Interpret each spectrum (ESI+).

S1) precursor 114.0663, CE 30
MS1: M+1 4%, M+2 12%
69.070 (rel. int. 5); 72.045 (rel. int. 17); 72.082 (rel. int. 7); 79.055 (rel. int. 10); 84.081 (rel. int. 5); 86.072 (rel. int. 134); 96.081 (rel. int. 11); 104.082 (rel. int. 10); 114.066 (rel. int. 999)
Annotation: Losses from the precursor: CO to 86.072. Main product ions: 86.072 C3H8N3+, 72.045 C3H6NO+. Tentatively Creatinine, CN1CC(=O)NC1=N or a related isomer (C4H7N3O, [M+H]+). (p = 0.54). Retention time: 122 s.
Structure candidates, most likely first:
  Creatinine, CN1CC(=O)NC1=N as [M+H]+ 0.27
  Creatine, CN(CC(=O)O)C(=N)N as [M+H-H2O]+ 0.07
  other 0.66

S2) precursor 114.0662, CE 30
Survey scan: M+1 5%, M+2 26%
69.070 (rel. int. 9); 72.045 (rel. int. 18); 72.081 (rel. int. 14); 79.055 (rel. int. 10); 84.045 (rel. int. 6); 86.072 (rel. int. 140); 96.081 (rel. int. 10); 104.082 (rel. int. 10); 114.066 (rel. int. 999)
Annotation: Losses from the precursor: CO to 86.072. Main product ions: 86.072 C3H8N3+, 72.045 C3H6NO+. Tentatively Creatinine, CN1CC(=O)NC1=N or a related isomer (C4H7N3O, [M+H]+). Likely class: Carboxylic acids and derivatives. (p = 0.54). Retention time: 113 s.
Structure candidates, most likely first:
  Creatinine, CN1CC(=O)NC1=N as [M+H]+ 0.27
  Creatine, CN(CC(=O)O)C(=N)N as [M+H-H2O]+ 0.07
  other 0.66

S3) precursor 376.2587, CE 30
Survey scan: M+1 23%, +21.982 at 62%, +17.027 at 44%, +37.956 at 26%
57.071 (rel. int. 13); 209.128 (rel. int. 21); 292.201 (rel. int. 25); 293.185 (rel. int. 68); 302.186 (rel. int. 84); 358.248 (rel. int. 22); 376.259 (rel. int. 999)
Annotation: Losses from the precursor: H2O to 358.248. Main product ions: 358.248 C21H32N3O2+, 302.186 C17H24N3O2+, 293.185 C16H25N2O3+, 292.201 C16H26N3O2+. Likely CC(C)(C)C(=O)Nc1cc(NC(=O)C(C)(C)C)cc(NC(=O)C(C)(C)C)c1 (C21H33N3O3, [M+H]+). Likely class: Benzene and substituted derivatives. (p = 0.76). Retention time: 114 s.
Structure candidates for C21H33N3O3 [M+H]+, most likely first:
  CC(C)(C)C(=O)Nc1cc(NC(=O)C(C)(C)C)cc(NC(=O)C(C)(C)C)c1 0.76
  other 0.24

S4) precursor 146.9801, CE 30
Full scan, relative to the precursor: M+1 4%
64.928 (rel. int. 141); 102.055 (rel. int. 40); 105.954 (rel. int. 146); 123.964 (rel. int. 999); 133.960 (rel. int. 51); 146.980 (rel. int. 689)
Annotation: Probably not a sample metabolite as such: magnesium adduct ion, MgC2H4N2O2Cl+. (p = 0.69). Retention time: 126 s.

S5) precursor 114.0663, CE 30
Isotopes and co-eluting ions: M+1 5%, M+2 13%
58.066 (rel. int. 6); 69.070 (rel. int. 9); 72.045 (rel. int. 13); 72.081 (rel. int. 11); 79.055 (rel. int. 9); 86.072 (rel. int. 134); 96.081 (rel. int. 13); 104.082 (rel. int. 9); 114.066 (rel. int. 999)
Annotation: Losses from the precursor: CO to 86.072. Tentatively Creatinine, CN1CC(=O)NC1=N or a related isomer (C4H7N3O, [M+H]+). Likely class: Carboxylic acids and derivatives. (p = 0.54). Retention time: 129 s.
Structure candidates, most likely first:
  Creatinine, CN1CC(=O)NC1=N as [M+H]+ 0.27
  Creatine, CN(CC(=O)O)C(=N)N as [M+H-H2O]+ 0.07
  other 0.66

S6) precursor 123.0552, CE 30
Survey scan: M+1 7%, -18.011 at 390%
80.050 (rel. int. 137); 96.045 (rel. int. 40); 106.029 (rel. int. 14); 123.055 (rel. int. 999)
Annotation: Losses from the precursor: NH3 to 106.029, HCN to 96.045, HNCO to 80.050. Main product ions: 106.029 C6H4NO+, 96.045 C5H6NO+, 80.050 C5H6N+. Likely Nicotinamide, NC(=O)c1cccnc1 or a close isomer (C6H6N2O, [M+H]+). Likely class: Pyridines and derivatives. (p = 0.72). Retention time: 112 s.
Structure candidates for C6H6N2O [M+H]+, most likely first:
  Nicotinamide, NC(=O)c1cccnc1 0.45
  other 0.55

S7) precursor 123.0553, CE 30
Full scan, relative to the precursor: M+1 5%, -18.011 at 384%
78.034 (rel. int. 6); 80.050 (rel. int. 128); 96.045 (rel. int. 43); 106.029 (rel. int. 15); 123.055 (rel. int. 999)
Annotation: Losses from the precursor: NH3 to 106.029, HCN to 96.045, HNCO to 80.050. Assigned ions: 106.029 C6H4NO+, 96.045 C5H6NO+, 80.050 C5H6N+. Likely Nicotinamide, NC(=O)c1cccnc1 or a close isomer (C6H6N2O, [M+H]+). Likely class: Pyridines and derivatives. (p = 0.72). Retention time: 116 s.
Structure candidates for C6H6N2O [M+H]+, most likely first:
  Nicotinamide, NC(=O)c1cccnc1 0.45
  other 0.55

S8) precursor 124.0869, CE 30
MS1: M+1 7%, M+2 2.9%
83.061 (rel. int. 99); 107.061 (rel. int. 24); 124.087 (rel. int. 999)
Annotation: Losses from the precursor: NH3 to 107.061. Ion formula C6H10N3+; adduct and structure open. A better scan would help confirm this. (p = 0.98). Retention time: 111 s.

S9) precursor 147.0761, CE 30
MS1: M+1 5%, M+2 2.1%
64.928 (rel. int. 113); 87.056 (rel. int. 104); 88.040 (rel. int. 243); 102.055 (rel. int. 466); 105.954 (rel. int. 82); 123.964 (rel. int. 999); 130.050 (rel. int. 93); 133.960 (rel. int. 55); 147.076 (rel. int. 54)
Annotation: Losses from the precursor: CH3NO to 102.055, C2H4O2 to 87.056. Fragment formulas: 102.055 C4H8NO2+, 88.040 C3H6NO2+. Tentatively Asparagine methyl ester, COC(=O)C(N)CC(N)=O (C5H10N2O3, [M+H]+). Retention time: 118 s.

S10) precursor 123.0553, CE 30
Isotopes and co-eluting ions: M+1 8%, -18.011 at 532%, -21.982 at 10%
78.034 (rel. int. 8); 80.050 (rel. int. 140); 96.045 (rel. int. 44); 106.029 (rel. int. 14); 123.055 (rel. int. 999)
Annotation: Losses from the precursor: HCN to 96.045, HNCO to 80.050. Assigned ions: 106.029 C6H4NO+, 96.045 C5H6NO+, 80.050 C5H6N+, 78.034 C5H4N+. Likely Nicotinamide, NC(=O)c1cccnc1 or a close isomer (C6H6N2O, [M+H]+). Likely class: Pyridines and derivatives. (p = 0.73). Retention time: 128 s.
Structure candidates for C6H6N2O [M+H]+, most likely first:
  Nicotinamide, NC(=O)c1cccnc1 0.45
  other 0.55

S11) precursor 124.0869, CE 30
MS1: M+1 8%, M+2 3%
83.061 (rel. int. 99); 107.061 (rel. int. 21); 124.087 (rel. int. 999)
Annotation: Losses from the precursor: NH3 to 107.061. Ion formula C6H10N3+; adduct and structure open. A better scan would help confirm this. (p = 0.98). Retention time: 114 s.

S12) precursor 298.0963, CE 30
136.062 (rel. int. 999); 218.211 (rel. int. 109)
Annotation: Tentatively 5'-methylthioadenosine, CSCC1OC(n2cnc3c(N)ncnc32)C(O)C1O (C11H15N5O3S, [M+H]+). Likely class: 5'-deoxyribonucleosides. (p = 0.57). Retention time: 120 s.
Structure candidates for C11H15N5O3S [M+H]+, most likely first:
  5'-methylthioadenosine, CSCC1OC(n2cnc3c(N)ncnc32)C(O)C1O 0.57
  other 0.43

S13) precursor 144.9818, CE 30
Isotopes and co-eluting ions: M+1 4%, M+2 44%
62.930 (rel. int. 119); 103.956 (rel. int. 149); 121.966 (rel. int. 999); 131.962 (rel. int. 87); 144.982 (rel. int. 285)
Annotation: Likely inorganic or metal-containing ion. (p = 0.80). Retention time: 112 s.

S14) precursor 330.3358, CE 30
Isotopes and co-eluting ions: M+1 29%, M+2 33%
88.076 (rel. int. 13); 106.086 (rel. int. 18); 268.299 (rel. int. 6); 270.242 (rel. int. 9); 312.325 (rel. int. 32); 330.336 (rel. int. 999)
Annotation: Losses from the precursor: H2O to 312.325. Assigned ions: 268.299 C18H38N+, 106.086 C4H12NO2+, 88.076 C4H10NO+. Ion formula C20H44NO2+; adduct and structure open. Retention time: 130 s.

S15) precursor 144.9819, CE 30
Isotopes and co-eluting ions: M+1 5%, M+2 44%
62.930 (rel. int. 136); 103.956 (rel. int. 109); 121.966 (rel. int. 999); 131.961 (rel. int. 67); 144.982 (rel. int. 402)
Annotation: Likely inorganic or metal-containing ion. (p = 0.80). Retention time: 127 s.

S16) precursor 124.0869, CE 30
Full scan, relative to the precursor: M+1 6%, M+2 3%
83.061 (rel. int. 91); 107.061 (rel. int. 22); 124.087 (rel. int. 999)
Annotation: Losses from the precursor: NH3 to 107.061. Ion formula C6H10N3+; adduct and structure open. A better scan would help confirm this. (p = 0.98). Retention time: 121 s.

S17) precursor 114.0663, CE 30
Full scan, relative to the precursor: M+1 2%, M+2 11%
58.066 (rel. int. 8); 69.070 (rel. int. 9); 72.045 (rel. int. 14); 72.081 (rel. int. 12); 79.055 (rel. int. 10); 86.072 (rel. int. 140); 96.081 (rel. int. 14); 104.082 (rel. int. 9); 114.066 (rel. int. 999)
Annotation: Losses from the precursor: CO to 86.072. Peaks explained: 86.072 C3H8N3+, 72.045 C3H6NO+. Tentatively Creatinine, CN1CC(=O)NC1=N or a related isomer (C4H7N3O, [M+H]+). Likely class: Carboxylic acids and derivatives. (p = 0.54). Retention time: 125 s.
Structure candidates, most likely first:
  Creatinine, CN1CC(=O)NC1=N as [M+H]+ 0.27
  Creatine, CN(CC(=O)O)C(=N)N as [M+H-H2O]+ 0.07
  other 0.66

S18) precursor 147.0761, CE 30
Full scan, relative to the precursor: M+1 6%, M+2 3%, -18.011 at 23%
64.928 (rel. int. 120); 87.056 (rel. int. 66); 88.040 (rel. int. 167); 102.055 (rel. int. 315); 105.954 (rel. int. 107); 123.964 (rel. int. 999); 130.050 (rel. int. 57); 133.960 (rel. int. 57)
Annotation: Losses from the precursor: CH3NO to 102.055. Assigned ions: 102.055 C4H8NO2+, 88.040 C3H6NO2+, 87.056 C3H7N2O+. Tentatively Asparagine methyl ester, COC(=O)C(N)CC(N)=O (C5H10N2O3, [M+H]+). Some main peaks are unassigned, so the spectrum may be mixed. Retention time: 122 s.

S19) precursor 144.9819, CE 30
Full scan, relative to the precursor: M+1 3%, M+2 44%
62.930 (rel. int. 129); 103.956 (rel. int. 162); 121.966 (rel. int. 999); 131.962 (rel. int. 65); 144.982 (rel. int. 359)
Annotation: Likely inorganic or metal-containing ion. (p = 0.80). Retention time: 120 s.

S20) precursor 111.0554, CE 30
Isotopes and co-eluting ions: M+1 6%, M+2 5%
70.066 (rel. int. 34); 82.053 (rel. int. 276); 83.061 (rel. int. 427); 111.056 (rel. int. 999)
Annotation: Losses from the precursor: CO to 83.061. Tentatively Imidazole-4-acetaldehyde, O=CCc1c[nH]cn1 (C5H6N2O, [M+H]+). Likely class: Azoles. (p = 0.58). Retention time: 113 s.
Structure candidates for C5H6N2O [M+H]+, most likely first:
  Imidazole-4-acetaldehyde, O=CCc1c[nH]cn1 0.58
  other 0.42

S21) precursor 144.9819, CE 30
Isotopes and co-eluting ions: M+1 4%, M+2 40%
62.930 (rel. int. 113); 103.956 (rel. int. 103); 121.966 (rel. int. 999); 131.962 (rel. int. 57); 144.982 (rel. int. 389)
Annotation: Likely inorganic or metal-containing ion. (p = 0.80). Retention time: 123 s.

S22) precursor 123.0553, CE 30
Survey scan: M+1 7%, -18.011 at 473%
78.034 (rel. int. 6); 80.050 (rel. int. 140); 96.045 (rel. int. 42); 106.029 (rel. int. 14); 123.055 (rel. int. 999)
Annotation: Losses from the precursor: HCN to 96.045, HNCO to 80.050. Main product ions: 106.029 C6H4NO+, 96.045 C5H6NO+, 80.050 C5H6N+, 78.034 C5H4N+. Likely Nicotinamide, NC(=O)c1cccnc1 or a close isomer (C6H6N2O, [M+H]+). Likely class: Pyridines and derivatives. (p = 0.72). Retention time: 124 s.
Structure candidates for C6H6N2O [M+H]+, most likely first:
  Nicotinamide, NC(=O)c1cccnc1 0.45
  other 0.55

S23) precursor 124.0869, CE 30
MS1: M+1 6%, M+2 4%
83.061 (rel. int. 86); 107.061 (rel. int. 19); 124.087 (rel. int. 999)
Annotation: Losses from the precursor: NH3 to 107.061. Ion formula C6H10N3+; adduct and structure open. A better scan would help confirm this. (p = 0.98). Retention time: 125 s.

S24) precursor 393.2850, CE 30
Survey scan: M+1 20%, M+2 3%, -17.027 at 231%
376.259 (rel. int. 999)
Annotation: Losses from the precursor: NH3 to 376.259. Best ion formula, uncertain: C21H37N4O3+. A better scan would help confirm this. (p = 0.76). Retention time: 124 s.
Structure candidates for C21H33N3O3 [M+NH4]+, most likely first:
  CC(C)(C)C(=O)Nc1cc(NC(=O)C(C)(C)C)cc(NC(=O)C(C)(C)C)c1 0.28
  CC(C)(C)C(=O)Nc1ccc(NC(=O)C(C)(C)C)c(NC(=O)C(C)(C)C)c1 0.04
  CC(C)CC(=O)Nc1cc(NC(=O)C(C)(C)C)cc(NC(=O)C(C)(C)C)c1 0.03
  other 0.65

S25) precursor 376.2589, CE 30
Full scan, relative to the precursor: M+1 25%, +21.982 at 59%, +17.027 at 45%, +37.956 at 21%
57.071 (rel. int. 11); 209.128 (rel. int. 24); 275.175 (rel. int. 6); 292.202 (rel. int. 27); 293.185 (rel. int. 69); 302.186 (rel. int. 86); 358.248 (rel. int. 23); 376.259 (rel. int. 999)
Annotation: Losses from the precursor: H2O to 358.248. Assigned ions: 302.186 C17H24N3O2+, 293.185 C16H25N2O3+. Likely CC(C)(C)C(=O)Nc1cc(NC(=O)C(C)(C)C)cc(NC(=O)C(C)(C)C)c1 (C21H33N3O3, [M+H]+). Likely class: Benzene and substituted derivatives. (p = 0.76). Retention time: 117 s.
Structure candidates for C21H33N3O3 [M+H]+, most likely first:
  CC(C)(C)C(=O)Nc1cc(NC(=O)C(C)(C)C)cc(NC(=O)C(C)(C)C)c1 0.76
  other 0.24

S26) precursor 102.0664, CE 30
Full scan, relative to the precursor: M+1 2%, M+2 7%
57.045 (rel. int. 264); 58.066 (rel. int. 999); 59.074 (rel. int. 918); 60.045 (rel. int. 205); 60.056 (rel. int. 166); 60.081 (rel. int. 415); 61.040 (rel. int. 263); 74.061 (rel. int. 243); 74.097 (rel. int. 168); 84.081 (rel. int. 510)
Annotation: Losses from the precursor: C2H2O to 60.056, CH3NO to 57.045. Retention time: 129 s.

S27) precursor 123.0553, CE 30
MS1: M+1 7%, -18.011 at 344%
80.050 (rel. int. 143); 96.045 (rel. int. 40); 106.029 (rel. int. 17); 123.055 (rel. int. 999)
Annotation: Losses from the precursor: NH3 to 106.029, HCN to 96.045, HNCO to 80.050. Assigned ions: 106.029 C6H4NO+, 96.045 C5H6NO+, 80.050 C5H6N+. Likely Nicotinamide, NC(=O)c1cccnc1 or a close isomer (C6H6N2O, [M+H]+). Likely class: Pyridines and derivatives. (p = 0.76). Retention time: 120 s.
Structure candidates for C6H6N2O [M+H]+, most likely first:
  Nicotinamide, NC(=O)c1cccnc1 0.46
  other 0.54

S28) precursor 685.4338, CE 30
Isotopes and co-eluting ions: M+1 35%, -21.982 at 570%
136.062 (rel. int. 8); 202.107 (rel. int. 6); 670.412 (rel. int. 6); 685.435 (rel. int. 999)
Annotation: Ion formula C42H63NaO4P+; adduct and structure open. This ion alone may not settle the call. Retention time: 128 s.

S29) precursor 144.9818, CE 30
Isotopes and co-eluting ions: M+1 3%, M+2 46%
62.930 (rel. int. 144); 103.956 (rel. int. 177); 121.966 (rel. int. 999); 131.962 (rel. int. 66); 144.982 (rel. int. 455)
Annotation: Likely inorganic or metal-containing ion. (p = 0.80). Retention time: 131 s.

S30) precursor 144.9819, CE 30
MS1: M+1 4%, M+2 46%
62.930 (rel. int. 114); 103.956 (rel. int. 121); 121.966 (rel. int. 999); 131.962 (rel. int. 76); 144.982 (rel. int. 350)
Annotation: Likely inorganic or metal-containing ion. (p = 0.80). Retention time: 116 s.

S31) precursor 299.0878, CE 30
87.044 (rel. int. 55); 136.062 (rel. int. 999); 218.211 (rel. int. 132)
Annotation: Fragments with one fitting formula: 136.062 C5H6N5+, 87.044 C4H7O2+. Possible markers: 136.062 (protonated adenine). Retention time: 116 s.

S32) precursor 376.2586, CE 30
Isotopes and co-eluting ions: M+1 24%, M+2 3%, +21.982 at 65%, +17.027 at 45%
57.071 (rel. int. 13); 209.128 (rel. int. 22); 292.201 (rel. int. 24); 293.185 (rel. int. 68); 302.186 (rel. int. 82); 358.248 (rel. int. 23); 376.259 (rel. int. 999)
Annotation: Losses from the precursor: H2O to 358.248. Peaks explained: 358.248 C21H32N3O2+, 302.186 C17H24N3O2+, 293.185 C16H25N2O3+, 292.201 C16H26N3O2+. Likely CC(C)(C)C(=O)Nc1cc(NC(=O)C(C)(C)C)cc(NC(=O)C(C)(C)C)c1 (C21H33N3O3, [M+H]+). (p = 0.76). Retention time: 129 s.
Structure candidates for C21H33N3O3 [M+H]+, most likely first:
  CC(C)(C)C(=O)Nc1cc(NC(=O)C(C)(C)C)cc(NC(=O)C(C)(C)C)c1 0.76
  other 0.24

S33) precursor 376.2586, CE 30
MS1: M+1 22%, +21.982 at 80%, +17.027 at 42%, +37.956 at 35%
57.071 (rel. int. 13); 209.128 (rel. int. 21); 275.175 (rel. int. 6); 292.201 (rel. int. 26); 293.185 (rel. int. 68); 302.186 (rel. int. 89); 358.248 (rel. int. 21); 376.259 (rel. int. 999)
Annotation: Losses from the precursor: H2O to 358.248. Main product ions: 302.186 C17H24N3O2+, 293.185 C16H25N2O3+, 292.201 C16H26N3O2+. Likely CC(C)(C)C(=O)Nc1cc(NC(=O)C(C)(C)C)cc(NC(=O)C(C)(C)C)c1 (C21H33N3O3, [M+H]+). Likely class: Benzene and substituted derivatives. (p = 0.76). Retention time: 132 s.
Structure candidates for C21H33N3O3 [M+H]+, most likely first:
  CC(C)(C)C(=O)Nc1cc(NC(=O)C(C)(C)C)cc(NC(=O)C(C)(C)C)c1 0.76
  other 0.24

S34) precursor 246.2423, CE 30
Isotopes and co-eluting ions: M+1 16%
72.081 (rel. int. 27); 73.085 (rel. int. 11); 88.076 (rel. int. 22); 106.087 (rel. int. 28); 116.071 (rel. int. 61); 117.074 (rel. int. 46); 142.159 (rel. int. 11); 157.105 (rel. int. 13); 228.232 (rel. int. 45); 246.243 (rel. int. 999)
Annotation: Losses from the precursor: H2O to 228.232. Assigned ions: 228.232 C14H30NO+, 106.087 C4H12NO2+, 88.076 C4H10NO+, 72.081 C4H10N+. Ion formula C14H32NO2+; adduct and structure open. Retention time: 117 s.

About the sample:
Source: Mus musculus
MS platform: Thermo Q Exactive HF-X Orbitrap
Material: Liver
Extract: acetonitrile/methanol/water 4/4/2
Treatment: fed (control)
Method: HILIC positive mode
Genotype: wild type
Run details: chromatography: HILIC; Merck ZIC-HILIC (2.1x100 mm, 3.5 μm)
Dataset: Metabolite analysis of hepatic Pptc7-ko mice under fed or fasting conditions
